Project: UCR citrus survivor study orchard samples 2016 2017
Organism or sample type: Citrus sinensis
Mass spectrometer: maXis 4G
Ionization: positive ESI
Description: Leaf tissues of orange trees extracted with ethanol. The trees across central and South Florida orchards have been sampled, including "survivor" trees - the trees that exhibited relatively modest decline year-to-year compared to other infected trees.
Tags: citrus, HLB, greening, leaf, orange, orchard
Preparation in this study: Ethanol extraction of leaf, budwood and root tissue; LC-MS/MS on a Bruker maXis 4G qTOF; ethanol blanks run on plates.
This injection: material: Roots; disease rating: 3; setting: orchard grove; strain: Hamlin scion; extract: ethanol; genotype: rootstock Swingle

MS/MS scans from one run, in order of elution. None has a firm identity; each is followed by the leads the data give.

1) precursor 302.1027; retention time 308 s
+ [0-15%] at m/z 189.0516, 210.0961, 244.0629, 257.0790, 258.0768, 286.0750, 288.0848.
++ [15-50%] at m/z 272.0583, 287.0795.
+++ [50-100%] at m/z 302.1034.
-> The ion is C16H16NO5+. This scan alone may not settle the call.

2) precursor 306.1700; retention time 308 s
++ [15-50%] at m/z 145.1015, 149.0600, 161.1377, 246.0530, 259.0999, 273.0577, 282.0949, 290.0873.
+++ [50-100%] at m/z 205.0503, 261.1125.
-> Tentative composition C17H24NO4+. Some main peaks are unassigned, so the spectrum may be mixed.

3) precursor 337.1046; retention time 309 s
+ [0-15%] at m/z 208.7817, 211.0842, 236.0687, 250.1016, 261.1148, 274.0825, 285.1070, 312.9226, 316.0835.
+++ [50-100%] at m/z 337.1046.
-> Tentative composition C18H18NaO5+. Another ion of the same compound would help confirm this.

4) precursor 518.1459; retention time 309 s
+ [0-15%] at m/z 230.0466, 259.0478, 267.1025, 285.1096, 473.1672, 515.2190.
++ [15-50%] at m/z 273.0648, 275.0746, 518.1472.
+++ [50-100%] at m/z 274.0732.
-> Ion C28H24NO9+, likely [M+H]+ of C28H23NO9; structure open.

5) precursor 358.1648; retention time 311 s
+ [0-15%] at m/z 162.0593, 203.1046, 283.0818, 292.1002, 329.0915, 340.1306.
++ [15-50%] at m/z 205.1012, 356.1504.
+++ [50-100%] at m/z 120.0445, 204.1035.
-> The ion is C20H24NO5+.

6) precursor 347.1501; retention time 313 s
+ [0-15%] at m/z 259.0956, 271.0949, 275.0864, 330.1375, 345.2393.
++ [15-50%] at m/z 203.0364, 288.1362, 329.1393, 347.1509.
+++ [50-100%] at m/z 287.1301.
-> Tentative composition C19H23O6+. This scan alone may not settle the call.

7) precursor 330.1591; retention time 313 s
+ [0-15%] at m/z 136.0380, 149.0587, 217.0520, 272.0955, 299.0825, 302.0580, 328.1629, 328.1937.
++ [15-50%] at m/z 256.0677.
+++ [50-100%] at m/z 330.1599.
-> The ion is C19H21N3NaO+. Another ion of the same compound would help confirm this.

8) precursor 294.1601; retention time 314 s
+ [0-15%] at m/z 116.0495 [C8H6N+], 135.0641.
++ [15-50%] at m/z 294.1613 [precursor].
+++ [50-100%] at m/z 134.0601 [C8H8NO+].
-> Ion C18H20N3O+, likely [M+H]+ of C18H19N3O; structure open. This scan alone may not settle the call. Confidence 0.85.
Chance of each structure for C18H19N3O [M+H]+: 22% N-[2-(1H-indol-3-yl)ethyl]-2-(methylamino)benzamide, CNc1ccccc1C(=O)NCCc1c[nH]c2ccccc12; 78% not listed

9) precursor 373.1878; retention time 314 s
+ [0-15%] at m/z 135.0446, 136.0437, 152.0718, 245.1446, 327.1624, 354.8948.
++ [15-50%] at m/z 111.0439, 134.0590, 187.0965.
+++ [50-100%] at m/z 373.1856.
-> The ion is C18H29O8+. This scan alone may not settle the call.

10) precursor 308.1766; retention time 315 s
+ [0-15%] at m/z 116.0488 [C8H6N+], 135.0625, 144.0814 [C10H10N+].
+++ [50-100%] at m/z 134.0603 [C8H8NO+], 308.1769 [precursor].
-> Likely Evodiamide, CNc1ccccc1C(=O)N(C)CCc1c[nH]c2ccccc12 (C19H21N3O, [M+H]+). Confidence 0.74.
Chance of each structure for C19H21N3O [M+H]+: 74% Evodiamide, CNc1ccccc1C(=O)N(C)CCc1c[nH]c2ccccc12; 26% not listed

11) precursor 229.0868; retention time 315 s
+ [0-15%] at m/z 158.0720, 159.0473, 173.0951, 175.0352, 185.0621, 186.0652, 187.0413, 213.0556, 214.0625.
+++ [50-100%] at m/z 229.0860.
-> Ion C14H13O3+, likely [M+H]+ of C14H12O3; structure open.

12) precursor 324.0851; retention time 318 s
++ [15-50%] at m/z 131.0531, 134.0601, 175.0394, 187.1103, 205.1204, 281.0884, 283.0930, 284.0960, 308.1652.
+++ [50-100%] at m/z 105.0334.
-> The ion is C16H15NNaO5+. Another ion of the same compound would help confirm this.

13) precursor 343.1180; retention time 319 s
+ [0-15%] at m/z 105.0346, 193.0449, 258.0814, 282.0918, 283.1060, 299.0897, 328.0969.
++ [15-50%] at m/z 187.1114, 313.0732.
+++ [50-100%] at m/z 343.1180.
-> Tentative composition C19H19O6+.

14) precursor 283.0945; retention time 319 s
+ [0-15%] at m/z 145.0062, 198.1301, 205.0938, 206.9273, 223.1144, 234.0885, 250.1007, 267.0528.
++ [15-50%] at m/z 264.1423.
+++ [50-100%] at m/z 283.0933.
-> The ion is C15H16NaO4+. Another ion of the same compound would help confirm this.

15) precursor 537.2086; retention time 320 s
+ [0-15%] at m/z 131.0826, 259.1016 [C8H19O9+], 264.0652, 396.1449.
++ [15-50%] at m/z 181.0904, 189.0541 [C11H9O3+], 205.0477 [C11H9O4+], 219.1021 [C13H15O3+].
+++ [50-100%] at m/z 177.0554 [C10H9O3+], 537.2072 [precursor].
-> Ion C30H33O9+, likely [M+H]+ of C30H32O9; structure open. This scan alone may not settle the call. Confidence 0.89.
Chance of each structure for C30H32O9 [M+H]+: 36% 9-O-Feruloyllariciresinol, COc1cc(C=CC(=O)OCC2C(Cc3ccc(O)c(OC)c3)COC2c2ccc(O)c(OC)c2)ccc1O; 9% COc1cc(C=CC(=O)OCC2C(CO)Cc3cc(OC)c(O)cc3C2c2ccc(O)c(OC)c2)ccc1O; 55% not listed

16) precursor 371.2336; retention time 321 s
+ [0-15%] at m/z 121.0634 [C8H9O+], 288.0857, 313.0924, 327.1648.
++ [15-50%] at m/z 205.1196, 312.0870.
+++ [50-100%] at m/z 105.0333 [C7H5O+], 187.1131 [C13H15O+], 308.1636 [C20H22NO2+], 326.1719 [C20H24NO3+].
-> Tentative composition C22H31N2O3+. This scan alone may not settle the call. Confidence 0.80.

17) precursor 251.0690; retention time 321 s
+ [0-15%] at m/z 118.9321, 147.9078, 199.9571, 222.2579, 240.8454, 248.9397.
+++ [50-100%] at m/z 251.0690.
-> Tentative composition C14H12NaO3+. This scan alone may not settle the call.

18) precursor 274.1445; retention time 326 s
+ [0-15%] at m/z 184.0473, 230.0931, 256.2643, 257.0634, 258.0715, 266.0640, 272.1321, 274.1460 [precursor].
+++ [50-100%] at m/z 229.0867 [C14H13O3+].
-> Tentative composition C16H20NO3+. This scan alone may not settle the call. Confidence 0.82.

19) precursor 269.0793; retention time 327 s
+ [0-15%] at m/z 120.0477, 137.0963, 159.0376, 187.0766 [C12H11O2+], 229.0546, 252.0753, 269.0758 [precursor].
++ [15-50%] at m/z 230.0888, 251.0702.
+++ [50-100%] at m/z 229.0861 [C14H13O3+].
-> Tentative composition C14H14NaO4+. This scan alone may not settle the call. Confidence 0.79.

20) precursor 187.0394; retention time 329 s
+ [0-15%] at m/z 132.0529, 143.0490 [C10H7O+], 145.0705, 158.0311, 159.0442 [C10H7O2+], 162.0482, 171.0505, 176.0598.
++ [15-50%] at m/z 131.0487 [C9H7O+].
+++ [50-100%] at m/z 187.0395 [precursor].
-> Ion C11H7O3+, likely [M+H]+ of C11H6O3; structure open. Class: Coumarins and derivatives. This scan alone may not settle the call. Confidence 0.85.
Chance of each structure for C11H6O3 [M+H]+: 16% Psoralen, O=c1ccc2cc3ccoc3cc2o1; 7% O=c1cc2ccoc3ccoc(c1)c23; 7% 4-hydroxycyclopenta[f][1]benzofuran-5-one, O=C1C=Cc2cc3occc3c(O)c21; 7% angelicin, O=c1ccc2ccc3occc3c2o1; 4% Bakuchicin, O=c1ccc2c(ccc3ccoc32)o1; 59% not listed

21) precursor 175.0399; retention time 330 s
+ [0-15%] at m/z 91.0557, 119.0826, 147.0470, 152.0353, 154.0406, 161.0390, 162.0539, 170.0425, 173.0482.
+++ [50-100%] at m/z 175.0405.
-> The ion is C10H7O3+. This scan alone may not settle the call.

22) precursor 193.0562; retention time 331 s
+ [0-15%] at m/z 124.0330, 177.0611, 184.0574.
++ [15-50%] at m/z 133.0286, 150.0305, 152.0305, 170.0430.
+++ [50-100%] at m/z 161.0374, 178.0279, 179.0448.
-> Likely calcium adduct ion: CaC6H17O2S+. Confidence 0.59.

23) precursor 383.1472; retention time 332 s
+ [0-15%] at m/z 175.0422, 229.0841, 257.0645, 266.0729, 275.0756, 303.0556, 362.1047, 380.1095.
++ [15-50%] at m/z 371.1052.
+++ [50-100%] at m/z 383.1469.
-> Tentative composition C20H24NaO6+. This scan alone may not settle the call.

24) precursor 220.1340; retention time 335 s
+ [0-15%] at m/z 79.0530 [C6H7+], 133.1032, 136.0709, 153.0731, 188.0634, 203.1794.
++ [15-50%] at m/z 135.0699, 201.1296, 201.1624.
+++ [50-100%] at m/z 152.0712 [C8H10NO2+].
-> Tentative composition C13H18NO2+. Confidence 0.58.

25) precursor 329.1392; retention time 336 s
+ [0-15%] at m/z 218.0215, 272.0973, 274.0803, 291.0693.
++ [15-50%] at m/z 217.0138, 257.0793 [C15H13O4+], 327.1622.
+++ [50-100%] at m/z 235.0228, 273.0761 [C15H13O5+], 329.1376 [precursor].
-> Tentative composition C19H21O5+. Confidence 0.52.

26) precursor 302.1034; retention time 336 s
+ [0-15%] at m/z 230.0923, 259.0829, 264.1018, 269.0706, 270.0718, 279.1030.
++ [15-50%] at m/z 258.0758 [C15H8N5+], 286.0740, 287.0796.
+++ [50-100%] at m/z 302.1028 [precursor].
-> Tentative composition C17H12N5O+. Confidence 0.60.

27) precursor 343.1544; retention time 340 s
+ [0-15%] at m/z 219.0727, 224.0848, 278.0967.
++ [15-50%] at m/z 161.0609 [C10H9O2+], 175.0761 [C11H11O2+], 265.0890, 293.1171 [C19H17O3+], 312.1302.
+++ [50-100%] at m/z 311.1284 [C19H19O4+], 343.1553 [precursor].
-> Tentative composition C20H23O5+. This scan alone may not settle the call. Confidence 0.88.

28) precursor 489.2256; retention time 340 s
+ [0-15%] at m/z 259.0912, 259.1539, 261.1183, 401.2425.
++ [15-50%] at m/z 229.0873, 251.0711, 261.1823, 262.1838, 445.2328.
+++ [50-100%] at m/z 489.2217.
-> The ion is C28H34NaO6+. This scan alone may not settle the call.

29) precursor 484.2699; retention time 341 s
++ [15-50%] at m/z 229.0882, 253.0732, 279.1760 [C20H23O+], 376.1607, 421.2465.
+++ [50-100%] at m/z 189.0566, 259.0967 [C15H15O4+], 281.1152 [C18H17O3+], 377.2537, 467.2486.
-> Tentative composition C28H38NO6+. This scan alone may not settle the call. Confidence 0.81.

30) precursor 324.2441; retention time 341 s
+ [0-15%] at m/z 150.1292, 175.1230 [C11H15N2+], 176.1278, 229.0870, 236.1181, 270.0764, 280.1820 [C18H22N3+], 281.1825, 294.2003.
+++ [50-100%] at m/z 324.2450 [precursor].
-> Likely 4-[4-(diethylamino)benzenecarboximidoyl]-N,N-diethylaniline, CCN(CC)c1ccc(C(=N)c2ccc(N(CC)CC)cc2)cc1 (C21H29N3, [M+H]+). Confidence 0.71.
Chance of each structure for C21H29N3 [M+H]+: 71% 4-[4-(diethylamino)benzenecarboximidoyl]-N,N-diethylaniline, CCN(CC)c1ccc(C(=N)c2ccc(N(CC)CC)cc2)cc1; 29% not listed
